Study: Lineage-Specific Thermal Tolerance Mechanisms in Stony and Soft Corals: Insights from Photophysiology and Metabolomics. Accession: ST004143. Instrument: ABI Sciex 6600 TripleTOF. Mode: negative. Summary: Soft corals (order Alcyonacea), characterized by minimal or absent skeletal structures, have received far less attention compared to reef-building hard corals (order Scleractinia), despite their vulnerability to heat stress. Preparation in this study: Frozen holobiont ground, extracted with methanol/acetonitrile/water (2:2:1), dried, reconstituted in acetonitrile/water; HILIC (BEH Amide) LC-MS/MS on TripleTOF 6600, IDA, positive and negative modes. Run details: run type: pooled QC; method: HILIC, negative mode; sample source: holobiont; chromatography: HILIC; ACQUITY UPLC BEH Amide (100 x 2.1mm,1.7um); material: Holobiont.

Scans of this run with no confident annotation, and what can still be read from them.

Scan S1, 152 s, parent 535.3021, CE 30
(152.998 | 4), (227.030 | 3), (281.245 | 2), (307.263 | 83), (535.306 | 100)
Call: Tentatively the lipid LPG 20:2 (C26H49O9P, [M-H]-).
Assigned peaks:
  307.263 = C20H35O2-
  535.306 = C26H48O9P- (precursor)

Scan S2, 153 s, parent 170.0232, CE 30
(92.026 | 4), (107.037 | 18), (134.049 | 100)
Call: Ion formula probably C5H5ClN5-. This ion alone may not settle the call. Much of the strong signal is not assigned to this ion.

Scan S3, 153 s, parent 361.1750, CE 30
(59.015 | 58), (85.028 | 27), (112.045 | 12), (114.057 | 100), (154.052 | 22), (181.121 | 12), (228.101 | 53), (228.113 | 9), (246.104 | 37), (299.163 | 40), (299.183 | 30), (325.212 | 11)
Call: Ion formula probably C19H25N2O5-. This scan alone may not settle the call.
Assigned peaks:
  85.028 = C4H5O2-
  114.057 = C5H8NO2-
  154.052 = C7H8NO3-
  181.121 = C11H17O2- (loss of C8H8N2O3)
  228.101 = C14H14NO2- (loss of C5H11NO3)

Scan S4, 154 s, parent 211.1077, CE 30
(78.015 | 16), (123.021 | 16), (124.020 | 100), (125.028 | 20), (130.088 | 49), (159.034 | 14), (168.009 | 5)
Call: Low-mass fragments fit 130.088 C6H12NO2-. Tentative formulas, best first: C10H15N2O3-, score 0.35.

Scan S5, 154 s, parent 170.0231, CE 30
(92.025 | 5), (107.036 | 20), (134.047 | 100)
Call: Tentatively Adenine, Nc1nc[nH]c2ncnc1-2 (C5H5N5, [M+Cl]-).
Ranked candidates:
  Adenine, Nc1nc[nH]c2ncnc1-2 as [M+Cl]- 52%
  6-chloro-6,7-dihydro-3H-purin-2-amine, NC1=NC(Cl)c2[nH]cnc2N1 as [M-H]- 12%
  2-Aminopurine, Nc1ncc2[nH]cnc2n1 as [M+Cl]- 7%
  other 29%
Assigned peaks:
  92.025 = C4H2N3- (loss of CH3ClN2)
  107.036 = C4H3N4- (loss of CH2ClN)
  134.047 = C5H4N5- (loss of HCl)

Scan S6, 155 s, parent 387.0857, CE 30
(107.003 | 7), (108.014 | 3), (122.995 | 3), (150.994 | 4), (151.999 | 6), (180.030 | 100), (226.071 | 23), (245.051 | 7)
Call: Tentative formulas, best first: C15H19N2O8S-, score 0.39.

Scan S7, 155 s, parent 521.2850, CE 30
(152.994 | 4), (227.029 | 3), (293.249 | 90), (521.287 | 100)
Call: Ion C25H46O9P-, likely [M-H]- of C25H47O9P; structure open. Class: Glycerophospholipids.
Assigned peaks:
  152.994 = C3H6O5P-
  293.249 = C19H33O2-
  521.287 = C25H46O9P- (precursor)

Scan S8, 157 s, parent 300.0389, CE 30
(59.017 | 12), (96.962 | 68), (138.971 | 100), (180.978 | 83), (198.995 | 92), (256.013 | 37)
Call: Tentatively N-Acetylglucosamine 6-sulfate, CC(=O)NC1C(O)OC(COS(=O)(=O)O)C(O)C1O (C8H15NO9S, [M-H]-).
Ranked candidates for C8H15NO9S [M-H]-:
  N-Acetylglucosamine 6-sulfate, CC(=O)NC1C(O)OC(COS(=O)(=O)O)C(O)C1O 59%
  N-Acetylgalactosamine 6-sulfate, CC(=O)NC(C=O)C(O)C(O)C(O)COS(=O)(=O)O 3%
  other 38%
Assigned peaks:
  138.971 = C2H3O5S- (loss of C6H11NO4)
  256.013 = C6H10NO8S- (loss of C2H4O)

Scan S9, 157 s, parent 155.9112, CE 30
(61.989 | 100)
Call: Reads as inorganic or metal-containing ion. This scan alone may not settle the call.

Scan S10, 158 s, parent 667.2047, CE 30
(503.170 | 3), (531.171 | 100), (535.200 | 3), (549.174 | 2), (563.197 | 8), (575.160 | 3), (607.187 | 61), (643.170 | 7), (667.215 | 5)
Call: Ion formula probably C34H35O14-.

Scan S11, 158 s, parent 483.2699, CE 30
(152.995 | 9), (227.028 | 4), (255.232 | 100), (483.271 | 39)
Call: Tentatively the lipid LPG 16:0 (C22H45O9P, [M-H]-).
Assigned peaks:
  152.995 = C3H6O5P-
  255.232 = C16H31O2-
  483.271 = C22H44O9P- (precursor)

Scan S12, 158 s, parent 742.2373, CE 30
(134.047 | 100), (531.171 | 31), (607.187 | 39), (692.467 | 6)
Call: Tentative formulas, best first: C36H40NO16-, score 0.29; C29H44NO21-, score 0.22.

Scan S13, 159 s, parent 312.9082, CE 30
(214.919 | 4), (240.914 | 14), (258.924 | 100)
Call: Reads as inorganic or metal-containing ion. This scan alone may not settle the call.

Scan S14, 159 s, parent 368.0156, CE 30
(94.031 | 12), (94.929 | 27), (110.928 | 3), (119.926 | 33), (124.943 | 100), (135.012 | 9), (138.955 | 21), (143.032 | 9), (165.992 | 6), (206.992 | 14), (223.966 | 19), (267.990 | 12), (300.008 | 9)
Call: Reads as inorganic or metal-containing ion.

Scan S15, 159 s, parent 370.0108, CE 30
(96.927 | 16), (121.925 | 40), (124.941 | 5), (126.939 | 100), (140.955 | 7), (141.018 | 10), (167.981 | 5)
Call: Reads as inorganic or metal-containing ion.
